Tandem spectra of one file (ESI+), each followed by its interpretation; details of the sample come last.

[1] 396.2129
70.065:16[C4H8N+] 72.081:5[C4H10N+] 84.044:8[C4H6NO+] 110.074:5 115.088:6 116.071:10[C5H10NO2+] 120.082:13[C8H10N+] 127.086:8[C6H11N2O+] 129.104:9 143.080:6 147.113:7[C6H15N2O2+] 166.062:10[C7H8N3O2+] 171.077:5[C7H11N2O3+] 173.092:5[C7H13N2O3+] 173.107:5[C11H13N2+] 175.120:5 187.105:7 189.099:8 192.112:5 199.107:6[C9H15N2O3+ (C10H15NO3 lost)] 201.139:18[C13H17N2+ (C6H13NO6 lost)] 202.144:5 217.133:19[C13H17N2O+ (C6H13NO5 lost)] 223.075:6 230.114:6[C9H16N3O4+ (C10H14O2 lost)] 252.112:5 262.155:7[C14H20N3O2+ (C5H10O4 lost)] 295.151:5 307.167:15[C19H21N3O+•] 335.194:11 336.194:7 350.209:6[C18H28N3O4+ (CH2O2 lost)] 351.192:43[C18H27N2O5+ (CH3NO lost)] 352.194:15 379.177:5 396.212:100[C19H30N3O6+ (precursor)]
-> Best ion formula, uncertain: C19H30N3O6+. This ion alone may not settle the call. Elutes at 185 s.

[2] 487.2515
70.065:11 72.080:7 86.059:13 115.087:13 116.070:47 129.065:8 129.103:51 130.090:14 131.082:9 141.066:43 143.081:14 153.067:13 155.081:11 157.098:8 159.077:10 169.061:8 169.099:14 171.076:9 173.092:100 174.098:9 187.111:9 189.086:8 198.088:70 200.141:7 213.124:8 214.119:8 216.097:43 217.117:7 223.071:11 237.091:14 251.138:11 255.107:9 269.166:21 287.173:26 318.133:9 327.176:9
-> Fragments with one fitting formula: 173.092 C7H13N2O3+, 171.076 C7H11N2O3+, 169.061 C7H9N2O3+, 141.066 C6H9N2O2+, 131.082 C5H11N2O2+, 129.103 C6H13N2O+, 129.065 C5H9N2O2+, 116.070 C5H10NO2+, 115.087 C5H11N2O+, 86.059 C4H8NO+, 72.080 C4H10N+, 70.065 C4H8N+. Elutes at 186 s.

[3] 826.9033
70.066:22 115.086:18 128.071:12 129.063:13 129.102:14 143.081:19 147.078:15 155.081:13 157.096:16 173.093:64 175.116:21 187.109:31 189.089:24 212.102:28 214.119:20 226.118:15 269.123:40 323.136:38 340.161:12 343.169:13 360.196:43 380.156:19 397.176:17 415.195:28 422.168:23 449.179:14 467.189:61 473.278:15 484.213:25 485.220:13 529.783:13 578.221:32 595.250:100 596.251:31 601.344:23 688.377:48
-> Fragments with one fitting formula: 143.081 C6H11N2O2+, 129.102 C6H13N2O+, 128.071 C6H10NO2+, 70.066 C4H8N+. Commonly read as 70.066 (proline immonium), though other structures fit. Elutes at 212 s.

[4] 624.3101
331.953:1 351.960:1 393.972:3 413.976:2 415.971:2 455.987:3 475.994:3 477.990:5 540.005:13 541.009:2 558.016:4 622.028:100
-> Ion formula C29H43N7NaO7+; adduct and structure open. This ion alone may not settle the call. Much of the strong signal is not assigned to this ion. Elutes at 221 s.

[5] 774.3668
70.065:21[C4H8N+] 86.095:22[C5H12N+] 101.069:16 115.087:24[C5H11N2O+] 116.070:15[C5H10NO2+] 127.086:20 128.071:26[C6H10NO2+] 129.104:33 136.076:58[C8H10NO+] 143.081:19[C6H11N2O2+] 147.077:23[C5H11N2O3+] 155.082:43[C7H11N2O2+] 173.092:93[C7H13N2O3+] 187.108:55[C8H15N2O3+] 189.087:100[C7H13N2O4+] 193.097:22[C10H13N2O2+] 199.108:16[C9H15N2O3+] 207.112:40[C9H13N5O+•] 212.101:31[C7H12N6O2+•] 223.109:25 230.115:32[C10H12N7+] 235.109:53 251.107:16[C17H15O2+] 295.169:30[C20H23O2+] 299.138:14 306.144:36[C15H20N3O4+] 320.126:22[C16H14N7O+] 391.162:25[C18H23N4O6+] 393.178:28 415.190:21 434.206:14 444.189:17[C21H26N5O6+] 462.201:26 469.235:16[C26H33N2O6+] 625.265:16 774.368:37[C36H52N7O12+ (precursor)]
-> Ion C36H52N7O12+, likely [M+H]+ of C36H51N7O12; structure open. Likely class: Polypeptides. This scan alone may not settle the call. Elutes at 229 s.

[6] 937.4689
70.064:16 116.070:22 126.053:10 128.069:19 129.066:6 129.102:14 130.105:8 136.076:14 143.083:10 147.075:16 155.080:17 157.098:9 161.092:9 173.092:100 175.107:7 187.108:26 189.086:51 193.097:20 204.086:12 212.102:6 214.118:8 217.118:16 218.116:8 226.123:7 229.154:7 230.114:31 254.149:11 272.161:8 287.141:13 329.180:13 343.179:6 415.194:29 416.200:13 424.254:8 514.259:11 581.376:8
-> Fragments with one fitting formula: 173.092 C7H13N2O3+, 161.092 C6H13N2O3+, 136.076 C8H10NO+, 129.066 C5H9N2O2+, 116.070 C5H10NO2+. Elutes at 239 s.

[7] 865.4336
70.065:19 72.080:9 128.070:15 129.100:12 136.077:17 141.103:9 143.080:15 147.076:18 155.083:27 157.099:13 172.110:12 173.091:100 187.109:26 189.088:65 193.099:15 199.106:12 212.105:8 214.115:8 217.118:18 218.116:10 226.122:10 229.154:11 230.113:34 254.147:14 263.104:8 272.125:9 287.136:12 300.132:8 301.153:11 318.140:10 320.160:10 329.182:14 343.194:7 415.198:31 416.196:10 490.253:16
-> Fragments with one fitting formula: 173.091 C7H13N2O3+, 70.065 C4H8N+. Commonly read as 70.065 (proline immonium), though other structures fit. Elutes at 242 s.

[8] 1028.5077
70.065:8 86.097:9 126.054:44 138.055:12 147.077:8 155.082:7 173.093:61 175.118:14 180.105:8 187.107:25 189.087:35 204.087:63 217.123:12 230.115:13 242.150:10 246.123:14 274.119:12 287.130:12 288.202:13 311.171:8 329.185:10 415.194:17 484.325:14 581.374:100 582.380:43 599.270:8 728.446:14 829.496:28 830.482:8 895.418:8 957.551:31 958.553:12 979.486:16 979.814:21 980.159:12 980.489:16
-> Fragments with one fitting formula: 155.082 C7H11N2O2+, 86.097 C5H12N+, 70.065 C4H8N+. Elutes at 245 s.

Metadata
Sample origin: Acinonyx jubatus
Instrument: maXis
Study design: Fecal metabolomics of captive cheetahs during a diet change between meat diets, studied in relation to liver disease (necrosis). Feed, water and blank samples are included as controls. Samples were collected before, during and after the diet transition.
Health: healthy
Method: C18 positive ESI maXis
Treatment: diet change to new meat diet
Material: feces
Time: DAY 2
Dataset: SEED - Cheetah diet / liver necrosis study -- data with LC RT shift
